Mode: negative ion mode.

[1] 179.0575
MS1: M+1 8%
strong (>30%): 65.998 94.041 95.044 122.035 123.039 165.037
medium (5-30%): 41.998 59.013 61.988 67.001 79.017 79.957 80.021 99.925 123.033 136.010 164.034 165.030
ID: Ion formula C7H7N4O2-; adduct and structure open. Some main peaks are unassigned, so the spectrum may be mixed. Retention 1.5 min. Collision energy 35.

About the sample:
Sample origin: Homo sapiens
Mass spectrometer: Thermo Orbitrap Fusion Lumos Tribrid
Sample: time: day 28 after CAR T infusion; clinical group: leukemia, short-term responder to CD19 CAR T therapy; treatment: CD19 CAR T cell therapy; method: HILIC negative; material: bone marrow serum; sample source: Bone marrow serum
Study: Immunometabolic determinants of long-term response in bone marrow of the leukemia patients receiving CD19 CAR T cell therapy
